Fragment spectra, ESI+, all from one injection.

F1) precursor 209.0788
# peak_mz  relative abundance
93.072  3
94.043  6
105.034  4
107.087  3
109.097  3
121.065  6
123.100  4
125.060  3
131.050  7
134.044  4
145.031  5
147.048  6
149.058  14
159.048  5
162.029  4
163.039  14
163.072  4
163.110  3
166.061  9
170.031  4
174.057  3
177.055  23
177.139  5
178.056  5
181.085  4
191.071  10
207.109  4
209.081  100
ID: Best ion formula, uncertain: C11H13O4+. (p = 0.86). Eluted at 184 s.
Assigned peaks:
  m/z 93.072 C7H9+ loss of C4H4O4
  m/z 105.034 C7H5O+ loss of C4H8O3
  m/z 107.087 C8H11+ loss of C3H2O4
  m/z 121.065 C8H9O+ loss of C3H4O3
  m/z 125.060 C7H9O2+ loss of C4H4O2
  m/z 131.050 C9H7O+ loss of C2H6O3
  m/z 163.039 C9H7O3+ loss of C2H6O
  m/z 177.055 C10H9O3+ loss of CH4O
  m/z 181.085 C10H13O3+ loss of CO
  m/z 191.071 C11H11O3+ loss of H2O
  m/z 209.081 C11H13O4+ (precursor)
Possible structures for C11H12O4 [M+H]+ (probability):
  Sinapaldehyde, COc1cc(C=CC=O)cc(OC)c1O (0.26)
  other (0.74)

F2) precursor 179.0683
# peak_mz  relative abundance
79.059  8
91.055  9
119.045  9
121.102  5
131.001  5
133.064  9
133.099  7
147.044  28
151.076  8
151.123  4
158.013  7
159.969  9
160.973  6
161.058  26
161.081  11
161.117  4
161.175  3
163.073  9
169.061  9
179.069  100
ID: Best ion formula, uncertain: C10H11O3+. Eluted at 182 s.

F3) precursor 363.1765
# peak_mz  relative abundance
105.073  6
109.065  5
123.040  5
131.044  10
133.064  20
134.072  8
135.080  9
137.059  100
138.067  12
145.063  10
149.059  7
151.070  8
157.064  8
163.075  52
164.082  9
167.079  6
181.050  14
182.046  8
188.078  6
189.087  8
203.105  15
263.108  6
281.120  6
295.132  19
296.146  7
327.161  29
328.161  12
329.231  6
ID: [M+H]+ of C20H26O6, probably Secoisolariciresinol, COc1cc(CC(CO)C(CO)Cc2ccc(O)c(OC)c2)ccc1O. Likely class: Dibenzylbutane lignans. (p = 0.78). Eluted at 179 s.
Assigned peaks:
  m/z 109.065 C7H9O+
  m/z 133.064 C9H9O+
  m/z 135.080 C9H11O+
  m/z 137.059 C8H9O2+ from *Cc1ccc(O)c(OC)c1
  m/z 145.063 C10H9O+
  m/z 149.059 C9H9O2+
  m/z 157.064 C11H9O+
  m/z 163.075 C10H11O2+
  m/z 181.050 C9H9O4+ loss of C11H18O2
  m/z 203.105 C13H15O2+ loss of C7H12O4
  m/z 263.108 C18H15O2+ loss of C2H12O4
  m/z 281.120 C18H17O3+ loss of C2H10O3
  m/z 295.132 C19H19O3+ loss of CH8O3
  m/z 327.161 C20H23O4+ loss of 2 H2O
Possible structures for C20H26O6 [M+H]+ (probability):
  Secoisolariciresinol, COc1cc(CC(CO)C(CO)Cc2ccc(O)c(OC)c2)ccc1O (0.78)
  Tetrahydrodehydrodiconiferyl alcohol, COc1cc(CC(CO)c2cc(CCCO)cc(OC)c2O)ccc1O (0.04)
  other (0.18)

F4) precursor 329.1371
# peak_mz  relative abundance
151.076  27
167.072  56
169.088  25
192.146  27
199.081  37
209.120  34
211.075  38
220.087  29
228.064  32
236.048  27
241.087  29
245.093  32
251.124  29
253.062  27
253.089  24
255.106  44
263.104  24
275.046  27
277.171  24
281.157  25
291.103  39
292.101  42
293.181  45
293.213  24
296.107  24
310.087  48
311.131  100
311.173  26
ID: Best ion formula, uncertain: C19H21O5+. Some main peaks are unassigned, so the spectrum may be mixed. Eluted at 185 s.

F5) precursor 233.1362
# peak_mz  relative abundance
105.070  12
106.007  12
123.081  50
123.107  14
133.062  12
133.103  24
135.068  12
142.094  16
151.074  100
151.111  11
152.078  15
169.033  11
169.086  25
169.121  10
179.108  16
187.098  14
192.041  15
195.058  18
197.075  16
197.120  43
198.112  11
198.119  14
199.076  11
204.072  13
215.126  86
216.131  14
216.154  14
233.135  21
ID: Likely formula C11H20O5 ([M+H]+, ion C11H21O5+). A better scan would help confirm this. (p = 0.89). Eluted at 183 s.
Assigned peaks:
  m/z 105.070 C8H9+ loss of C3H12O5
  m/z 123.081 C8H11O+ loss of C3H10O4
  m/z 133.103 C10H13+ loss of CH8O5
  m/z 151.074 C9H11O2+ loss of C2H10O3
  m/z 151.111 C10H15O+ loss of CH6O4
  m/z 169.086 C9H13O3+ loss of C2H8O2
  m/z 169.121 C10H17O2+ loss of CH2O2 + H2O
  m/z 179.108 C11H15O2+ loss of 3 H2O
  m/z 187.098 C9H15O4+ loss of C2H6O
  m/z 215.126 C11H19O4+ loss of H2O

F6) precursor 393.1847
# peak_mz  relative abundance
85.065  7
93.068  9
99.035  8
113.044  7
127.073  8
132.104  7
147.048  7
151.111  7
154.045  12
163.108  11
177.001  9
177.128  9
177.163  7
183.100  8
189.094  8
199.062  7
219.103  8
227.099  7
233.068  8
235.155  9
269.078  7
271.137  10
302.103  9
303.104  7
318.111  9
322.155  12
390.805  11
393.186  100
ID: Best ion formula, uncertain: C19H30NaO7+. Another ion of the same compound would help confirm this. (p = 0.52). Eluted at 182 s.
Assigned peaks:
  m/z 85.065 C5H9O+
  m/z 127.073 C5H12NaO2+
  m/z 163.108 C9H16NaO+
  m/z 177.128 C12H17O+
  m/z 199.062 C9H11O5+ loss of C10H19NaO2
  m/z 219.103 C13H15O3+ loss of C6H15NaO4
  m/z 233.068 C9H13O7+ loss of C10H17Na
  m/z 235.155 C11H23O5+ loss of C8H7NaO2
  m/z 393.186 C19H30NaO7+ (precursor)

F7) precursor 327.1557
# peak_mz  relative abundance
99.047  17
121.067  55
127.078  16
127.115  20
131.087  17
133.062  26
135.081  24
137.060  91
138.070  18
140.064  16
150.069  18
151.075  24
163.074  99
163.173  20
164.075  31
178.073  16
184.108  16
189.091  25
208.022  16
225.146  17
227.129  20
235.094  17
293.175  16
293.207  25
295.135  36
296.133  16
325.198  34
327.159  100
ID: Composition C20H23O4+; not identified further. A better scan would help confirm this. (p = 0.95). Eluted at 179 s.
Assigned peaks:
  m/z 121.067 C8H9O+
  m/z 131.087 C10H11+ loss of C10H12O4
  m/z 135.081 C9H11O+ loss of C11H12O3
  m/z 137.060 C8H9O2+ loss of C12H14O2
  m/z 151.075 C9H11O2+ loss of C11H12O2
  m/z 163.074 C10H11O2+ loss of C10H12O2
  m/z 189.091 C12H13O2+ loss of C8H10O2
  m/z 227.129 C12H19O4+ loss of C8H4
  m/z 295.135 C19H19O3+ loss of CH4O
  m/z 327.159 C20H23O4+ (precursor)
Possible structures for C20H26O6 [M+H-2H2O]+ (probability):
  Secoisolariciresinol, COc1cc(CC(CO)C(CO)Cc2ccc(O)c(OC)c2)ccc1O (0.30)
  other (0.70)

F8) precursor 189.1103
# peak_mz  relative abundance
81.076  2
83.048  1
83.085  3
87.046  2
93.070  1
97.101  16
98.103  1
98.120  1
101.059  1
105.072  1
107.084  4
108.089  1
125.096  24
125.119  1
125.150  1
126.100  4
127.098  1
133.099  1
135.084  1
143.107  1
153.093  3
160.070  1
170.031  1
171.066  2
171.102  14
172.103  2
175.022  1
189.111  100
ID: Tentatively Azelaic acid, O=C(O)CCCCCCCC(=O)O (C9H16O4, [M+H]+). Likely class: Fatty Acyls. (p = 0.67). Eluted at 186 s.
Assigned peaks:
  m/z 83.048 C5H7O+ loss of C4H10O3
  m/z 83.085 C6H11+ loss of C3H6O4
  m/z 87.046 C4H7O2+ loss of C5H10O2
  m/z 93.070 C7H9+ loss of C2H8O4
  m/z 97.101 C7H13+ loss of C2H4O4
  m/z 101.059 C5H9O2+ loss of C4H8O2
  m/z 107.084 C8H11+ loss of CH6O4
  m/z 125.096 C8H13O+ loss of CH2O2 + H2O
  m/z 143.107 C8H15O2+ loss of CH2O2
  m/z 171.102 C9H15O3+ loss of H2O
  m/z 189.111 C9H17O4+ (precursor)
Possible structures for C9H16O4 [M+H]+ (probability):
  Azelaic acid, O=C(O)CCCCCCCC(=O)O (0.67)
  other (0.33)

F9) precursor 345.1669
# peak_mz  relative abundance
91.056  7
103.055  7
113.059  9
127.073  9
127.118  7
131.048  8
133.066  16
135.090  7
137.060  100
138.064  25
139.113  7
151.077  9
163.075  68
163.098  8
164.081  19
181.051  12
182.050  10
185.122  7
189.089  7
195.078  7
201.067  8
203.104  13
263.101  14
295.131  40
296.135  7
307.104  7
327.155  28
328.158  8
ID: Tentatively Secoisolariciresinol, COc1cc(CC(CO)C(CO)Cc2ccc(O)c(OC)c2)ccc1O (C20H26O6, [M+H-H2O]+). Likely class: Dibenzylbutane lignans. (p = 0.56). Eluted at 179 s.
Assigned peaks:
  m/z 91.056 C7H7+
  m/z 103.055 C8H7+
  m/z 113.059 C6H9O2+
  m/z 131.048 C9H7O+
  m/z 133.066 C9H9O+
  m/z 137.060 C8H9O2+
  m/z 139.113 C9H15O+
  m/z 151.077 C9H11O2+ loss of C11H14O3
  m/z 163.075 C10H11O2+ loss of C10H14O3
  m/z 163.098 C7H15O4+ loss of C13H10O
  m/z 181.051 C9H9O4+ loss of C11H16O
  m/z 189.089 C12H13O2+ loss of C8H12O3
  m/z 295.131 C19H19O3+ loss of CH6O2
Possible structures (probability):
  Secoisolariciresinol, COc1cc(CC(CO)C(CO)Cc2ccc(O)c(OC)c2)ccc1O as [M+H-H2O]+ (0.56)
  3,4-Divanillyltetrahydrofuran, COc1cc(CC2COCC2Cc2ccc(O)c(OC)c2)ccc1O as [M+H]+ (0.20)
  other (0.24)

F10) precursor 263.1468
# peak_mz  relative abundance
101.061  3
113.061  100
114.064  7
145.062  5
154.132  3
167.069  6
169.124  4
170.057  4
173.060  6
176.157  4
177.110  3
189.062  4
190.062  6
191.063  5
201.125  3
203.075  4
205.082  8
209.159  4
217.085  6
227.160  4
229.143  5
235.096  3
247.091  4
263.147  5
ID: Likely formula C12H22O6 ([M+H]+, ion C12H23O6+). A better scan would help confirm this. (p = 0.90). Eluted at 184 s.
Assigned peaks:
  m/z 113.061 C6H9O2+ loss of C6H14O4
  m/z 167.069 C9H11O3+ loss of C3H12O3
  m/z 263.147 C12H23O6+ (precursor)
Possible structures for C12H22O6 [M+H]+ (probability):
  C=C(C)C(=O)OCCOCCOCCOCCO (0.14)
  CC(=O)CCCC(=O)OCCOCCOCCO (in silico) (0.04)
  CC=CC(=O)OCCOCCOCCOCCO (0.03)
  O=C(OCCOCCOCCOCCO)C1CC1 (in silico) (0.03)
  other (0.76)

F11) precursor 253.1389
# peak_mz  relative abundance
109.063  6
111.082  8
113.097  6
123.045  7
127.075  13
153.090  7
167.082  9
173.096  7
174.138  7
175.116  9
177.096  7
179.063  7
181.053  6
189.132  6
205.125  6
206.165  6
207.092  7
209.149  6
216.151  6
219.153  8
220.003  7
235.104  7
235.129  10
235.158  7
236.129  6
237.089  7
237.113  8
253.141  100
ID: Best ion formula, uncertain: C12H22NaO4+. A better scan would help confirm this. Eluted at 179 s.

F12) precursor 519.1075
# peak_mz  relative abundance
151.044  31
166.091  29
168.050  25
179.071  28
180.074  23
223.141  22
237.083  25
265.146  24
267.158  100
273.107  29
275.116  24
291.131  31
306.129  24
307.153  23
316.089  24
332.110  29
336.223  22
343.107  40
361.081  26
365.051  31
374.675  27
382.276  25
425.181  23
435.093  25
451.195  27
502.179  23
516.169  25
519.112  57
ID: Best ion formula, uncertain: C22H24NaO13+. Another ion of the same compound would help confirm this. Eluted at 178 s.

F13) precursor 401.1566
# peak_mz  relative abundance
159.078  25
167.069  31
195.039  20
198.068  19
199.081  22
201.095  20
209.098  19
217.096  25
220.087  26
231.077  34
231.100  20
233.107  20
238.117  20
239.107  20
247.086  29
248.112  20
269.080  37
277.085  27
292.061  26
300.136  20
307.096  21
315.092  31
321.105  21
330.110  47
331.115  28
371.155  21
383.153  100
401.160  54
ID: Best ion formula, uncertain: C22H25O7+. A better scan would help confirm this. (p = 0.85). Eluted at 189 s.
Assigned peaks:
  m/z 167.069 C9H11O3+
  m/z 199.081 C6H15O7+
  m/z 209.098 C15H13O+ loss of C7H12O6
  m/z 231.100 C14H15O3+ loss of C8H10O4
  m/z 239.107 C16H15O2+ loss of C6H10O5
  m/z 269.080 C16H13O4+ loss of C6H12O3
  m/z 307.096 C19H15O4+ loss of C3H10O3
  m/z 331.115 C18H19O6+ loss of C4H6O
  m/z 383.153 C22H23O6+ loss of H2O
  m/z 401.160 C22H25O7+ (precursor)
Possible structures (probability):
  syringaresinol, COc1cc(C2OCC3C(c4cc(OC)c(O)c(OC)c4)OCC23)cc(OC)c1O as [M+H-H2O]+ (0.07)
  CCCCCC(O)c1c(O)cc2c(c1OC)C(=O)c1c(OC)cc(O)cc1C2=O as [M+H]+ (0.04)
  other (0.89)

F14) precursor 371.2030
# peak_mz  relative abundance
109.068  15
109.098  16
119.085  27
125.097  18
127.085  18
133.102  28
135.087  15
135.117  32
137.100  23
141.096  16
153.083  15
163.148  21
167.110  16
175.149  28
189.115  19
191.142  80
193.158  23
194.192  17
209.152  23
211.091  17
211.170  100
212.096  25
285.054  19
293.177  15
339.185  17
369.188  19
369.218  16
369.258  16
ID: Best ion formula, uncertain: C19H31O7+. A better scan would help confirm this. Eluted at 186 s.

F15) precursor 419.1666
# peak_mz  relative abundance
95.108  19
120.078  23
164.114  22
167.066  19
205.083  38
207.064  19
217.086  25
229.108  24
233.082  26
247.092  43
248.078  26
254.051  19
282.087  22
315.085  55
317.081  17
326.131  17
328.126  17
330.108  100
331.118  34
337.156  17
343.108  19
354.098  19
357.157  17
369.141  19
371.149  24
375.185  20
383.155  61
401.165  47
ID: Best ion formula, uncertain: C22H27O8+. Some main peaks are unassigned, so the spectrum may be mixed. Eluted at 187 s.

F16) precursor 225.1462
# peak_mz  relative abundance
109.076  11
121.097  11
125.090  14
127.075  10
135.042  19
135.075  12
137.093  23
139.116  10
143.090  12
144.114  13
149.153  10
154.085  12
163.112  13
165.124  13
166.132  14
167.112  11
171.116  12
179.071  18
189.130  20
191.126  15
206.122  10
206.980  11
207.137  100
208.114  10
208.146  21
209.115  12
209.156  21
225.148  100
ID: Composition C13H21O3+; not identified further. A better scan would help confirm this. Eluted at 188 s.

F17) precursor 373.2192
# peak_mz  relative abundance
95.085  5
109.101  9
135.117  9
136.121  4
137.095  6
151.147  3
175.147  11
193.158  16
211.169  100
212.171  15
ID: Tentatively CC1=C(CCC(C)OC2OC(CO)C(O)C(O)C2O)C(C)(C)CC(=O)C1 or a related isomer (C19H32O7, [M+H]+). Likely class: Fatty Acyls. (p = 0.55). Eluted at 188 s.
Assigned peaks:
  m/z 95.085 C7H11+
  m/z 109.101 C8H13+
  m/z 135.117 C10H15+
  m/z 137.095 C9H13O+
  m/z 175.147 C13H19+ loss of C6H14O7
  m/z 193.158 C13H21O+ loss of C6H12O6
  m/z 211.169 C13H23O2+ loss of C6H10O5
Possible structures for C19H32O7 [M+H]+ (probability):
  CC1=C(CCC(C)OC2OC(CO)C(O)C(O)C2O)C(C)(C)CC(=O)C1 (0.55)
  other (0.45)

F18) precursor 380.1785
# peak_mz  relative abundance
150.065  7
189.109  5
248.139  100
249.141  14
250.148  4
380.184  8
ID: [M+H]+ of C18H25N3O6, probably CCCCCC(=O)Cc1cnc2ccn(C3OC(CO)C(O)C3O)c(=O)n12. Likely class: Pyrimidine nucleosides. (p = 0.73). Eluted at 186 s.
Assigned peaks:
  m/z 150.065 C7H8N3O+
  m/z 248.139 C13H18N3O2+ from *n1ccc2ncc(CC(=O)CCCCC)n2c1=O
  m/z 380.184 C18H26N3O6+ (precursor)
Possible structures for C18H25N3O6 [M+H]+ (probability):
  CCCCCC(=O)Cc1cnc2ccn(C3OC(CO)C(O)C3O)c(=O)n12 (0.73)
  other (0.27)

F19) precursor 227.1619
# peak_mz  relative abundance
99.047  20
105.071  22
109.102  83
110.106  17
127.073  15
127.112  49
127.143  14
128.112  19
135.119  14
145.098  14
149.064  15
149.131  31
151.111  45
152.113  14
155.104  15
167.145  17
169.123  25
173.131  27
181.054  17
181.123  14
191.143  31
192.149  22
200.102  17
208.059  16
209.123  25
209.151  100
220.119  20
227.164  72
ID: Composition C13H23O3+; not identified further. A better scan would help confirm this. Eluted at 177 s.

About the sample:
Acquired on: maXis
Method: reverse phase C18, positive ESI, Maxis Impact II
Run type: blank
Dataset: Lululemon clothes study
